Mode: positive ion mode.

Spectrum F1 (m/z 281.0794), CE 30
strong (>30%): 166.0542 [C5H12NO3S+] 182.0445 [C8H8NO4+] 217.0812
medium (5-30%): 74.0245 [C2H4NO2+] 86.0977 [C5H12N+] 88.0401 [C3H6NO2+] 130.0508 [C5H8NO3+] 132.1017 [C6H14NO2+] 154.0504 [C7H8NO3+] 157.0607 [C6H9N2O3+] 159.0775 [C6H11N2O3+] 171.0770 [C7H11N2O3+] 199.0714 [C8H11N2O4+] 203.1036 [C8H15N2O4+] 208.8822 221.0610 246.0434 [C9H12NO5S+] 256.9419 263.0691 263.8884 265.8673 267.8852 281.0784 [precursor]
Annotation: Likely formula C9H16N2O6S ([M+H]+, ion C9H17N2O6S+). Class: Carboxylic acids and derivatives. Estimated probability 0.98. Eluted at 156 s.

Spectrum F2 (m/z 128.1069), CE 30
strong (>30%): 82.0656 [C5H8N+]
medium (5-30%): 55.0551 [C4H7+] 83.0610 100.0759 [C5H10NO+]
Annotation: Likely formula C7H13NO ([M+H]+, ion C7H14NO+). Estimated probability 0.89. Eluted at 164 s.

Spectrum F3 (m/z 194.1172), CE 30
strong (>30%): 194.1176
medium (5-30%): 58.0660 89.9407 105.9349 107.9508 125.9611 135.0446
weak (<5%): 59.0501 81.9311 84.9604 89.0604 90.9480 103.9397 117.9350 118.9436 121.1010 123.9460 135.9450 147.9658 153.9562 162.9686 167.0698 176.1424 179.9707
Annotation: Tentative composition C11H16NO2+. Eluted at 165 s.

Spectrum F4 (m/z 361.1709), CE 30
strong (>30%): 133.0615 [C4H9N2O3+] 201.1247 [C9H17N2O3+]
medium (5-30%): 86.0969 [C5H12N+] 88.0401 [C3H6NO2+] 183.1142 [C9H15N2O2+]
weak (<5%): 87.0558 229.1180 350.3654
Annotation: Likely formula C14H24N4O7 ([M+H]+, ion C14H25N4O7+). Estimated probability 0.98. Eluted at 170 s.
Structure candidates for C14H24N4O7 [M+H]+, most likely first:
- Asp-Leu-Asn, CC(C)CC(NC(=O)C(N)CC(=O)O)C(=O)NC(CC(N)=O)C(=O)O 0.15
- something else 0.85

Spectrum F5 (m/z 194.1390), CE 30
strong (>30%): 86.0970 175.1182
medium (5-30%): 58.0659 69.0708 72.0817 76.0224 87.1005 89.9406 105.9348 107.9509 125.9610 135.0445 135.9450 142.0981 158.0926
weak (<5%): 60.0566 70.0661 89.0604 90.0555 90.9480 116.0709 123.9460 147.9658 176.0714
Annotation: Low-mass fragments fit 86.0970 C5H12N+. Often a marker: 86.0970 (leucine or isoleucine immonium); isomers are possible. Eluted at 173 s.

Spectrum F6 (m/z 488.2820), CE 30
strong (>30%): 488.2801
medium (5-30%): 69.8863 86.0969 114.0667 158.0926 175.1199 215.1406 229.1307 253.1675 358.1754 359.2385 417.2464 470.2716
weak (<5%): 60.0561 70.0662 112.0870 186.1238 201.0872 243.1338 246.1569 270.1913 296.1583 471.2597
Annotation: Low-mass fragments fit 158.0926 C6H12N3O2+, 114.0667 C4H8N3O+, 112.0870 C5H10N3+, 86.0969 C5H12N+. Often a marker: 86.0969 (leucine or isoleucine immonium); isomers are possible. Eluted at 189 s.

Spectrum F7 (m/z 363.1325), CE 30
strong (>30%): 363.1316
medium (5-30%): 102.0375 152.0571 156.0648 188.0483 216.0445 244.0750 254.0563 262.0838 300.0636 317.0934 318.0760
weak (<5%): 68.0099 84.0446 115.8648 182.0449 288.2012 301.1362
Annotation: Neutral losses: C2H7N to 318.0760, C2H6O to 317.0934. Low-mass fragments fit 84.0446 C4H6NO+. Often a marker: 84.0446 (glutamate or glutamine fragment); isomers are possible. Eluted at 192 s.

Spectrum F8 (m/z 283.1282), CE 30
strong (>30%): 74.0608 [C3H8NO+] 182.0818 [C9H12NO3+]
medium (5-30%): 56.0506 [C3H6N+] 57.0708 [C4H9+] 69.0706 [C5H9+] 81.0706 [C6H9+] 83.0861 [C6H11+] 95.0862 [C7H11+] 101.0717 [C4H9N2O+] 109.1024 [C8H13+] 136.0759 [C8H10NO+] 165.0540 237.1240 [C12H17N2O3+]
weak (<5%): 67.0551 71.0862 [C5H11+] 90.1123 141.1024 149.8913 169.0973 183.0860 247.2410
Annotation: Likely Thr-Tyr, CC(O)C(N)C(=O)NC(Cc1ccc(O)cc1)C(=O)O or a close isomer (C13H18N2O5, [M+H]+). Class: Carboxylic acids and derivatives. Estimated probability 0.73. Eluted at 202 s.
Structure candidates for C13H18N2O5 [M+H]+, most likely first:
- Thr-Tyr, CC(O)C(N)C(=O)NC(Cc1ccc(O)cc1)C(=O)O 0.73
- something else 0.27

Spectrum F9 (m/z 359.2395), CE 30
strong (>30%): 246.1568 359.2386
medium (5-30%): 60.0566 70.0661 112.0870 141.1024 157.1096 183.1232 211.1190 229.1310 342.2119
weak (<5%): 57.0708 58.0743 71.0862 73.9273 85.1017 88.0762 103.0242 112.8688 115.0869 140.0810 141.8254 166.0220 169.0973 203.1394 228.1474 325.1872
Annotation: Low-mass fragments fit 141.1024 C7H13N2O+, 115.0869 C5H11N2O+, 112.0870 C5H10N3+, 88.0762 C4H10NO+, 85.1017 C6H13+, 71.0862 C5H11+. Eluted at 216 s.

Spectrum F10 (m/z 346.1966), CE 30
strong (>30%): 72.0816 [C4H10N+] 171.1489 [C9H19N2O+]
medium (5-30%): 98.9854 148.0613 [C5H10NO4+] 172.1517 199.1434 247.1305 [C10H19N2O5+]
weak (<5%): 62.0488 77.9722 130.0508 217.8634 223.2024 264.7484
Annotation: Tentative composition C15H28N3O6+. The call may need more than this one scan. Estimated probability 0.82. Eluted at 219 s.

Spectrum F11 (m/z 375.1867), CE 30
strong (>30%): 86.0969 [C5H12N+]
medium (5-30%): 134.0453 [C4H8NO4+] 183.1119 200.1386 203.0679 [C7H11N2O5+] 211.1074 215.1382 228.0493 [C7H8N4O5+•] 245.0760 262.1028
weak (<5%): 102.0551 [C4H8NO2+] 199.0714 226.0828 227.0661 299.7286
Annotation: Tentative composition C15H27N4O7+. The call may need more than this one scan. Estimated probability 0.79. Eluted at 220 s.

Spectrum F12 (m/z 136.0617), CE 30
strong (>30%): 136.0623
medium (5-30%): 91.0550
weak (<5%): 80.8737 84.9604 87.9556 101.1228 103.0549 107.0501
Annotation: Tentative composition C5H6N5+. Eluted at 234 s.

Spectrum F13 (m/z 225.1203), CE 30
strong (>30%): 112.0375 [C3H7NNaO2+] 165.0544 225.1218 [precursor]
medium (5-30%): 57.0708 [C4H9+] 58.0659 [C3H8N+] 72.9538 93.0707 [C7H9+] 109.1013 [C8H13+] 121.0656 [C8H9O+] 154.0849 [C6H13NNaO2+]
Annotation: Tentative composition C9H18N2NaO3+. This ion alone may not settle the call. Estimated probability 0.82. Eluted at 261 s.

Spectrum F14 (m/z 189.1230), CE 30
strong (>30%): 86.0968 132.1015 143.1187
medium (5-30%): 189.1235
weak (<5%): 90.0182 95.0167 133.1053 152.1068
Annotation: Tentative composition C9H19N2S+. The selected precursor is its M+2 isotope peak. Eluted at 263 s.

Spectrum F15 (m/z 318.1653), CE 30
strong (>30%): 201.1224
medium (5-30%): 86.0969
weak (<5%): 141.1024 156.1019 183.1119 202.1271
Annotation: Tentative composition C13H24N3O6+. The call may need more than this one scan. Eluted at 265 s.

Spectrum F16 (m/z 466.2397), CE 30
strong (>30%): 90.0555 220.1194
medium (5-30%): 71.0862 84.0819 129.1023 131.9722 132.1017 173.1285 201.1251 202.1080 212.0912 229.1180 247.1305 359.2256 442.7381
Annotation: Low-mass fragments fit 129.1023 C6H13N2O+, 90.0555 C3H8NO2+, 71.0862 C5H11+. Eluted at 274 s.

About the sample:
Organism or sample type: Homo sapiens
MS platform: Agilent 6545 QTOF
Preparation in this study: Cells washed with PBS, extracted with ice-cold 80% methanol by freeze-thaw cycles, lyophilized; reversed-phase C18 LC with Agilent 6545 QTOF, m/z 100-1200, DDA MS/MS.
Genotype: KDM2B knockdown (shKDM2B)
Strain: MDA-MB-231
Material: breast cancer cells
Extract: 80% methanol
Run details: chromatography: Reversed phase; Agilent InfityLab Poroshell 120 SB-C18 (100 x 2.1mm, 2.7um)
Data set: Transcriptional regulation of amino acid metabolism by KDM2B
